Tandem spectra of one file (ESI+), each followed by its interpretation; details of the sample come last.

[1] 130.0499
strong (>30%): 84.0445 [C4H6NO+]
medium (5-30%): 130.0496 [C5H8NO3+ (precursor)]
weak (<5%): 84.0809
Annotation: C5H8NO3+; most likely C5H7NO3 as [M+H]+. No structure assigned. Confidence 0.84. RT = 520 s.
Chance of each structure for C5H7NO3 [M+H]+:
Pyroglutamic acid, O=C1CCC(C(=O)O)N1 27%
something else 73%

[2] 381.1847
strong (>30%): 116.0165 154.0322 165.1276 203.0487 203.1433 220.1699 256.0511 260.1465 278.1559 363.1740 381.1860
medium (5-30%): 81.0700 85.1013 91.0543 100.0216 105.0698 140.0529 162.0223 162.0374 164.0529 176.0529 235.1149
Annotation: Ranked ion formulas (unconfirmed): C19H29N2O4S+ 0.75. Top candidate: [M+H]+ of C19H28N2O4S. Assuming C19H29N2O4S+: fragments: 363.1740 C19H27N2O3S+, 260.1465 C16H22NS+, 235.1149 C14H19OS+, 220.1699 C14H22NO+, 203.1433 C14H19O+, 176.0529 C10H10NS+, 165.1276 C11H17O+, 164.0529 C9H10NS+, 162.0374 C9H8NS+, 162.0223 C5H8NO3S+, 154.0322 C7H8NOS+, 140.0529 C7H10NS+, 116.0165 C4H6NOS+, 105.0698 C8H9+, 100.0216 C4H6NS+, 91.0543 C7H7+, 85.1013 C6H13+, 81.0700 C6H9+. Losses from the precursor: H2O to 363.1740. RT = 523 s

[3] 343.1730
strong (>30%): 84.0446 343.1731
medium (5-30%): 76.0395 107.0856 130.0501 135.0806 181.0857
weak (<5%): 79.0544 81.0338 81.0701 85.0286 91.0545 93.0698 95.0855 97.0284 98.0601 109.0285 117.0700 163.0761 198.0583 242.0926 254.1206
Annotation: Fragments with one fitting formula: 135.0806 C9H11O+, 130.0501 C5H8NO3+, 117.0700 C9H9+, 109.0285 C6H5O2+, 107.0856 C8H11+, 98.0601 C5H8NO+, 97.0284 C5H5O2+, 95.0855 C7H11+, 93.0698 C7H9+, 91.0545 C7H7+, 85.0286 C4H5O2+, 84.0446 C4H6NO+, 81.0701 C6H9+, 81.0338 C5H5O+, 79.0544 C6H7+, 76.0395 C2H6NO2+. Often a marker: 84.0446 (glutamate or glutamine fragment); isomers are possible. RT = 545 s

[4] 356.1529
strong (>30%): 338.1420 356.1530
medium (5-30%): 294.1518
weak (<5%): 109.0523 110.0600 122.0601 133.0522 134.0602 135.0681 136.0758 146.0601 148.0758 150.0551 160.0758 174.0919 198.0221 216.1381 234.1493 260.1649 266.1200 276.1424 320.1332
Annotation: Ranked ion formulas (unconfirmed): C17H26NO5S+ 0.88. Top candidate: [M+H]+ of C17H25NO5S. Assuming C17H26NO5S+: peaks explained: 338.1420 C17H24NO4S+, 294.1518 C16H24NO2S+, 150.0551 C8H8NO2+, 146.0601 C9H8NO+, 136.0758 C8H10NO+, 134.0602 C8H8NO+, 122.0601 C7H8NO+. Losses from the precursor: H2O to 338.1420. RT = 556 s

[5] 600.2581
strong (>30%): 145.0608 [C5H9N2O3+] 309.1512 [C17H25O3S+] 582.2483 [C27H40N3O9S+]
medium (5-30%): 70.0291 [C3H4NO+] 76.0395 [C2H6NO2+] 95.0855 [C7H11+] 99.0553 [C4H7N2O+] 130.0498 [C5H8NO3+] 141.0369 [C7H9OS+] 203.0487 264.0688 [C13H14NO3S+] 274.1030 [C10H16N3O6+] 291.1410 [C17H23O2S+] 293.2109 [C18H29O3+] 301.0847 327.1622 [C17H27O4S+]
weak (<5%): 84.0445 [C4H6NO+] 93.0699 [C7H9+] 116.0343 [C4H6NO3+] 155.0814 [C7H11N2O2+] 199.0714 [C8H11N2O4+] 275.1642 [C17H23O3+]
Annotation: Tentative composition C27H42N3O10S+. Confidence 0.68. RT = 560 s

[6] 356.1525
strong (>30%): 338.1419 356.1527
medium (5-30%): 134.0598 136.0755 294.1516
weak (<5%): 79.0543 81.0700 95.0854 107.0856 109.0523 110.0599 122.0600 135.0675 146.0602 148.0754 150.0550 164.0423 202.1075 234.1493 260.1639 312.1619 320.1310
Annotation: Ranked ion formulas (unconfirmed): C17H26NO5S+ 0.89. Top candidate: [M+H]+ of C17H25NO5S. Assuming C17H26NO5S+: peaks explained: 338.1419 C17H24NO4S+, 320.1310 C17H22NO3S+, 312.1619 C16H26NO3S+, 294.1516 C16H24NO2S+, 234.1493 C14H20NO2+, 150.0550 C8H8NO2+, 148.0754 C9H10NO+, 146.0602 C9H8NO+, 136.0755 C8H10NO+, 134.0598 C8H8NO+, 122.0600 C7H8NO+, 81.0700 C6H9+. Losses from the precursor: H2O to 338.1419. RT = 565 s

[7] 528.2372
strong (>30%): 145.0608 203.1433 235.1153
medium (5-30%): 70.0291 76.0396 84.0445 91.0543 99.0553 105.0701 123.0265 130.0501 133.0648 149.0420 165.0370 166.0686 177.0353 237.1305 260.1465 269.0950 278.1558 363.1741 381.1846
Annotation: Ranked ion formulas (unconfirmed): C24H38N3O8S+ 0.25. Fragments with one fitting formula: 145.0608 C5H9N2O3+, 130.0501 C5H8NO3+, 105.0701 C8H9+, 99.0553 C4H7N2O+, 91.0543 C7H7+, 84.0445 C4H6NO+, 76.0396 C2H6NO2+, 70.0291 C3H4NO+. Often a marker: 91.0543 (benzyl or tropylium), 84.0445 (glutamate or glutamine fragment); isomers are possible. RT = 571 s

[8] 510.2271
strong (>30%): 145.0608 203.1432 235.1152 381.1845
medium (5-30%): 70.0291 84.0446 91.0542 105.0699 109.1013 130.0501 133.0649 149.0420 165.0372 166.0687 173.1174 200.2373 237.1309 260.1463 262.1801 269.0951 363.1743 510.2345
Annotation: Ranked ion formulas (unconfirmed): C24H36N3O7S+ 0.32. Losses from the precursor: C5H7NO3 to 381.1845. Fragments with one fitting formula: 173.1174 C9H17O3+, 145.0608 C5H9N2O3+, 130.0501 C5H8NO3+, 109.1013 C8H13+, 105.0699 C8H9+, 91.0542 C7H7+, 84.0446 C4H6NO+, 70.0291 C3H4NO+. Often a marker: 91.0542 (benzyl or tropylium), 84.0446 (glutamate or glutamine fragment); isomers are possible. RT = 572 s

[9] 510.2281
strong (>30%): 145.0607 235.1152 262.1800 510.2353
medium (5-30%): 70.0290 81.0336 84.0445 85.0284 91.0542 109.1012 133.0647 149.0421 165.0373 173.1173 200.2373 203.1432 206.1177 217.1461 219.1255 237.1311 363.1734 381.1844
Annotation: Losses from the precursor: C5H7NO3 to 381.1844. Fragments with one fitting formula: 173.1173 C9H17O3+, 145.0607 C5H9N2O3+, 109.1012 C8H13+, 91.0542 C7H7+, 85.0284 C4H5O2+, 84.0445 C4H6NO+, 81.0336 C5H5O+, 70.0290 C3H4NO+. Often a marker: 91.0542 (benzyl or tropylium); isomers are possible. RT = 573 s

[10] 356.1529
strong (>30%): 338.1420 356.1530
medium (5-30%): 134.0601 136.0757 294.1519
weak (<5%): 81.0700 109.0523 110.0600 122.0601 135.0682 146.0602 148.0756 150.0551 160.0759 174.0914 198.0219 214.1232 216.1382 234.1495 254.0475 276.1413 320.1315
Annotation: Ranked ion formulas (unconfirmed): C17H26NO5S+ 0.89. Top candidate: [M+H]+ of C17H25NO5S. Assuming C17H26NO5S+: fragment formulas: 338.1420 C17H24NO4S+, 320.1315 C17H22NO3S+, 294.1519 C16H24NO2S+, 198.0219 C8H8NO3S+, 150.0551 C8H8NO2+, 148.0756 C9H10NO+, 146.0602 C9H8NO+, 136.0757 C8H10NO+, 134.0601 C8H8NO+, 122.0601 C7H8NO+. Losses from the precursor: H2O to 338.1420. RT = 574 s

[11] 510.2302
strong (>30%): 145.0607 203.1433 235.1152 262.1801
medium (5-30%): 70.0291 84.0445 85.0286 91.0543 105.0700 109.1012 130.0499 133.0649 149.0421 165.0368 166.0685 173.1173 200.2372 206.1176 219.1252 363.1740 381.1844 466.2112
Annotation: Fragments with one fitting formula: 173.1173 C9H17O3+, 145.0607 C5H9N2O3+, 130.0499 C5H8NO3+, 109.1012 C8H13+, 105.0700 C8H9+, 91.0543 C7H7+, 85.0286 C4H5O2+, 84.0445 C4H6NO+, 70.0291 C3H4NO+. Often a marker: 91.0543 (benzyl or tropylium), 84.0445 (glutamate or glutamine fragment); isomers are possible. RT = 574 s

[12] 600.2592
strong (>30%): 145.0609 [C5H9N2O3+] 307.1358 [C17H23O3S+] 453.2048 [C22H33N2O6S+] 582.2474 [C27H40N3O9S+]
medium (5-30%): 70.0290 [C3H4NO+] 76.0218 [C2H6NS+] 95.0856 [C7H11+] 99.0552 [C4H7N2O+] 116.0165 [C4H6NOS+] 130.0499 [C5H8NO3+] 139.1118 [C9H15O+] 155.0819 [C7H11N2O2+] 161.0961 [C11H13O+] 162.0221 [C5H8NO3S+] 177.0331 179.0487 235.1151 [C14H19OS+] 275.1642 [C17H23O3+] 308.0898 309.1517 [C17H25O3S+] 435.1950 [C22H31N2O5S+] 507.2142
Annotation: C27H42N3O10S+; most likely C27H41N3O10S as [M+H]+. No structure assigned. Confidence 0.71. RT = 575 s

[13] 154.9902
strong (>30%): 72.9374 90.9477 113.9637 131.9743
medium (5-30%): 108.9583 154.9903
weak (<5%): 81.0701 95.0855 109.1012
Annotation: Likely inorganic or metal-containing ion. Confidence 0.80. RT = 576 s

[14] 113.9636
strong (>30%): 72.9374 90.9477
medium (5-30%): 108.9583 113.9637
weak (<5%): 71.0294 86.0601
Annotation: Likely iron adduct ion: FeC2H4NO+. Confidence 0.97. RT = 577 s

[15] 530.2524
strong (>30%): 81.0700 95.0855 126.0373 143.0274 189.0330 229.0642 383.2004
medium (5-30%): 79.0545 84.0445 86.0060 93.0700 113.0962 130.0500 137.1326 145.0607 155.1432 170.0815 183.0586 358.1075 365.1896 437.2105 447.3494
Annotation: Ranked ion formulas (unconfirmed): C24H40N3O8S+ 0.37. Fragments with one fitting formula: 170.0815 C8H12NO3+, 155.1432 C10H19O+, 145.0607 C5H9N2O3+, 137.1326 C10H17+, 130.0500 C5H8NO3+, 113.0962 C7H13O+, 95.0855 C7H11+, 93.0700 C7H9+, 84.0445 C4H6NO+, 81.0700 C6H9+, 79.0545 C6H7+. Often a marker: 84.0445 (glutamate or glutamine fragment); isomers are possible. RT = 580 s

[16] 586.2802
strong (>30%): 145.0608 [C5H9N2O3+] 243.1743 [C17H23O+] 277.1618 [C17H25OS+] 421.2161 [C22H33N2O4S+]
medium (5-30%): 70.0290 [C3H4NO+] 79.0544 [C6H7+] 84.0446 [C4H6NO+] 91.0540 [C7H7+] 95.0491 [C6H7O+] 99.0553 [C4H7N2O+] 107.0493 [C7H7O+] 130.0501 [C5H8NO3+] 131.0855 [C10H11+] 159.0803 [C11H11O+] 165.1277 [C11H17O+] 173.0961 [C12H13O+] 191.0528 [C11H11OS+] 244.1827 261.1853 [C17H25O2+] 275.1461 [C17H23OS+] 372.2166 403.2051 [C22H31N2O3S+]
Annotation: Tentative composition C27H44N3O9S+. Confidence 0.50. RT = 582 s

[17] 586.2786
strong (>30%): 145.0608 [C5H9N2O3+] 277.1619 [C17H25OS+] 421.2164
medium (5-30%): 70.0290 [C3H4NO+] 79.0545 [C6H7+] 83.0493 [C5H7O+] 84.0444 [C4H6NO+] 91.0543 [C7H7+] 95.0491 [C6H7O+] 107.0492 [C7H7O+] 116.0166 [C4H6NOS+] 121.0649 [C8H9O+] 131.0853 [C10H11+] 147.0444 [C9H7O2+] 159.0806 [C11H11O+] 165.1275 [C11H17O+] 191.0526 [C11H11OS+] 243.1746 [C17H23O+] 261.1840 275.1458 [C17H23OS+] 372.2164 403.2061
Annotation: Tentative composition C27H44N3O9S+. Confidence 0.50. RT = 582 s

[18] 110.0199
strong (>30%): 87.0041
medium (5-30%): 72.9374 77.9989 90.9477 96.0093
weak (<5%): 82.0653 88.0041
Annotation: Likely magnesium adduct ion: MgC2H4N3O+. This scan alone may not settle the call. Confidence 0.90. RT = 585 s

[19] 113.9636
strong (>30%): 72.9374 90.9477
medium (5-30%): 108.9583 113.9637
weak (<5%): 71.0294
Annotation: Likely iron adduct ion: FeC2H4NO+. Confidence 0.97. RT = 586 s

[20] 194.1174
strong (>30%): 87.0441 [C4H7O2+] 108.0444 [C6H6NO+] 135.0441 [C8H7O2+] 166.0864 [C9H12NO2+] 194.1176 [C11H16NO2+ (precursor)]
medium (5-30%): 80.0497 [C5H6N+] 98.0601 [C5H8NO+] 107.0492 [C7H7O+] 120.0807 [C8H10N+] 136.0757 [C8H10NO+] 148.0757 [C9H10NO+] 164.0708 [C9H10NO2+]
weak (<5%): 81.0336 86.0602 106.0652 109.0285 110.0602 118.0650 138.0912 152.0708 176.0705
Annotation: C11H16NO2+; most likely C11H15NO2 as [M+H]+. No structure assigned. Confidence 0.85. RT = 590 s.
Chance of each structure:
isoproterenol, CC(C)NCC(O)c1ccc(O)c(O)c1 as [M+H-H2O]+ 5%
2-phenyl-2-(propylamino)acetic acid, CCCNC(C(=O)O)c1ccccc1 as [M+H]+ 5%
2-phenyl-2-(propan-2-ylamino)acetic acid, CC(C)NC(C(=O)O)c1ccccc1 as [M+H]+ 3%
something else 87%

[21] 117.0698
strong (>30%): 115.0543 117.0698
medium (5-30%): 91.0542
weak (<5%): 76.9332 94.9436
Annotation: The ion is C9H9+. RT = 591 s

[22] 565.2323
strong (>30%): 147.0441 [C9H7O2+]
medium (5-30%): 119.0492 [C8H7O+] 121.0649 [C8H9O+] 164.0707 [C9H10NO2+] 239.1067 [C16H15O2+] 402.1701 [C25H24NO4+]
weak (<5%): 91.0541 107.0492 265.0859 419.1968
Annotation: [M+H]+ of C34H32N2O6; best candidate, uncertain: O=C(C=Cc1ccc2c(c1)C(C(=O)NCCc1ccc(O)cc1)C(c1ccc(O)cc1)O2)NCCc1ccc(O)cc1. Likely class: 2-arylbenzofuran flavonoids. This scan alone may not settle the call. Confidence 0.62. RT = 592 s.
Chance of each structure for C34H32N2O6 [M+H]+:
O=C(C=Cc1ccc2c(c1)C(C(=O)NCCc1ccc(O)cc1)C(c1ccc(O)cc1)O2)NCCc1ccc(O)cc1 62%
something else 38%

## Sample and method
Organism: Solanum lycopersicum
MS platform: Q Exactive
Material: Mesocarp
Method: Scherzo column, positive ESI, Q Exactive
Extract: methanol-water (1:1)
Dataset: Tomato Endophyte Positive Mode
Repository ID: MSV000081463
